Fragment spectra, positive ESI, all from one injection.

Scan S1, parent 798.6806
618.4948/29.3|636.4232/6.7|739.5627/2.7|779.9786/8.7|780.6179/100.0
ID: Ion formula C47H92NO8+; adduct and structure open. This scan alone may not settle the call. RT 24.0 min.

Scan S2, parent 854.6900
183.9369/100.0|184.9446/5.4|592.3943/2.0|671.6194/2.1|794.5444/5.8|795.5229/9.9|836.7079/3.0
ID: Tentative composition C50H95NO7P+. What was isolated is the M+2 isotope of that ion. RT 24.0 min.

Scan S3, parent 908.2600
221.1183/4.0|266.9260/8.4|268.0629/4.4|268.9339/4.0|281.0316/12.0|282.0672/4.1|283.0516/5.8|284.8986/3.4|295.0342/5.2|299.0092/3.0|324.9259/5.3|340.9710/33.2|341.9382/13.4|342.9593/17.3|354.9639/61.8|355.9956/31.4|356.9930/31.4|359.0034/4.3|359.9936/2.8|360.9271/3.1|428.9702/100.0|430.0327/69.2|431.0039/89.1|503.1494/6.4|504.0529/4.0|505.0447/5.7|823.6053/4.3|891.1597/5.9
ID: Likely siloxane background ion. This scan alone may not settle the call. RT 24.0 min.

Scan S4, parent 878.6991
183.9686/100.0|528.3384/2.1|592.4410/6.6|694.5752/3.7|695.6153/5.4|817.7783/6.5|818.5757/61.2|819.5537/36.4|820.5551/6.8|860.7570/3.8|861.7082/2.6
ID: Tentative composition C52H97NO7P+. This scan alone may not settle the call. Much of the strong signal is not assigned to this ion. RT 24.0 min.

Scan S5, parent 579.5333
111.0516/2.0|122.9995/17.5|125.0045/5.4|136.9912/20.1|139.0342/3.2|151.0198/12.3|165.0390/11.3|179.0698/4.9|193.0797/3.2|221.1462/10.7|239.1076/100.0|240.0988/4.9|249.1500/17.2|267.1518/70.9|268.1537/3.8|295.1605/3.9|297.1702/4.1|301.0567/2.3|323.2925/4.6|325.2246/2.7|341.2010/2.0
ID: Ion formula C37H71O4+; adduct and structure open. This scan alone may not settle the call. RT 24.1 min.

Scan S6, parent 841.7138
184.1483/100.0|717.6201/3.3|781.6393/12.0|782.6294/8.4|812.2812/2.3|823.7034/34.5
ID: Tentative composition C49H98N2O6P+. This scan alone may not settle the call. Much of the strong signal is not assigned to this ion. RT 24.1 min.

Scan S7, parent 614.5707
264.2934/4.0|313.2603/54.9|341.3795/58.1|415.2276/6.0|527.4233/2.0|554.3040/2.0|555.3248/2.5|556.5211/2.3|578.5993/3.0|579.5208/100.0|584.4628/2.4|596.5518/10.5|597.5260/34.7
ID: Tentative composition C37H76NO5+. This scan alone may not settle the call. RT 24.1 min.

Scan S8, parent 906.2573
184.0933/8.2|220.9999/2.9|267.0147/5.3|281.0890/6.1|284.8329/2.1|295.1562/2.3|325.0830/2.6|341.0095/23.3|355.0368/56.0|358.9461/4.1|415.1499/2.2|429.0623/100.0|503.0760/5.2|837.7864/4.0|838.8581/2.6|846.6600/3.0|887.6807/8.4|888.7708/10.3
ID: Likely siloxane background ion. This scan alone may not settle the call. RT 24.2 min.

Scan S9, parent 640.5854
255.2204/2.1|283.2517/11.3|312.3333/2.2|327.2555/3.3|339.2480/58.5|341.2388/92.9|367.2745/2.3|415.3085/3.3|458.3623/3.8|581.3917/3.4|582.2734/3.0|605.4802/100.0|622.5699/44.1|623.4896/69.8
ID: Tentative composition C39H78NO5+. This scan alone may not settle the call. Much of the strong signal is not assigned to this ion. RT 24.2 min.

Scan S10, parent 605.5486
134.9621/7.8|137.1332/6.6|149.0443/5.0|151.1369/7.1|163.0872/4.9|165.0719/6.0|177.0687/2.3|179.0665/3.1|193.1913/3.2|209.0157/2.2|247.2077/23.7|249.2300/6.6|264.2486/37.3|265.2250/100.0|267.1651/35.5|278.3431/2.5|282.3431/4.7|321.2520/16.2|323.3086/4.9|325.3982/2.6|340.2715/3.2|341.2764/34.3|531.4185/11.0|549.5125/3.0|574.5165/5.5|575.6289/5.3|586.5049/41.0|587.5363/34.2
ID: Tentative composition C39H73O4+. Much of the strong signal is not assigned to this ion. RT 24.3 min.

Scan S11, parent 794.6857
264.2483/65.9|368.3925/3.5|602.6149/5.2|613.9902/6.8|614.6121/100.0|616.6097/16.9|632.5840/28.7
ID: Ion formula C48H92NO7+; adduct and structure open. This scan alone may not settle the call. RT 24.4 min.

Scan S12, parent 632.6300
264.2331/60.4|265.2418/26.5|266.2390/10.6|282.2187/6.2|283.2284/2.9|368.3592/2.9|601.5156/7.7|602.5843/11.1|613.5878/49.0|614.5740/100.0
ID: Ion formula C42H82NO2+; adduct and structure open. This scan alone may not settle the call. Much of the strong signal is not assigned to this ion. RT 24.4 min.

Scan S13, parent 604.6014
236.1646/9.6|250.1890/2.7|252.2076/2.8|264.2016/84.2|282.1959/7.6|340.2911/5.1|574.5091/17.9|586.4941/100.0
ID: Ion formula C40H78NO2+; adduct and structure open. This scan alone may not settle the call. Much of the strong signal is not assigned to this ion. RT 24.4 min.

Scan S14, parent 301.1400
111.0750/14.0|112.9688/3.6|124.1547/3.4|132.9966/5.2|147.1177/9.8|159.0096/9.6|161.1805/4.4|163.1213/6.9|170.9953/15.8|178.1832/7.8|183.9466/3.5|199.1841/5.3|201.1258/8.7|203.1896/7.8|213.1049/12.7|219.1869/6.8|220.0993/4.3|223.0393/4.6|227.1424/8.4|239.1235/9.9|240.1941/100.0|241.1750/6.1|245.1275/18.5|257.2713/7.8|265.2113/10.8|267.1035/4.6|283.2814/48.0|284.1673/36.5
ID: Ion formula C16H22NaO4+; adduct and structure open. This ion alone may not settle the call. RT 24.5 min.

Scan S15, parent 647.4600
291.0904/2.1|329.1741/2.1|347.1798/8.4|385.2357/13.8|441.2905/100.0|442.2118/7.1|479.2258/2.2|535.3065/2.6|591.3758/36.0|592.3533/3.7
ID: [M+H]+ of C42H63O3P; best candidate, uncertain: Irgafos 168, CC(C)(C)c1ccc(OP(Oc2ccc(C(C)(C)C)cc2C(C)(C)C)Oc2ccc(C(C)(C)C)cc2C(C)(C)C)c(C(C)(C)C)c1. This scan alone may not settle the call. RT 24.5 min.
Peak formulas, by exact mass: 347.1798 C27H23+
Ranked candidates for C42H63O3P [M+H]+: Irgafos 168, CC(C)(C)c1ccc(OP(Oc2ccc(C(C)(C)C)cc2C(C)(C)C)Oc2ccc(C(C)(C)C)cc2C(C)(C)C)c(C(C)(C)C)c1 (0.65); something else (0.35)

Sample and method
Acquired on: LTQ Velos ETD
Preparation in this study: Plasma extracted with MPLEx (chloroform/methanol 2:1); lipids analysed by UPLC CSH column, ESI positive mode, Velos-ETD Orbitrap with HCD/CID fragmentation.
Run type: pooled QC
Method: LC-MS/MS lipidomics, positive mode
Project: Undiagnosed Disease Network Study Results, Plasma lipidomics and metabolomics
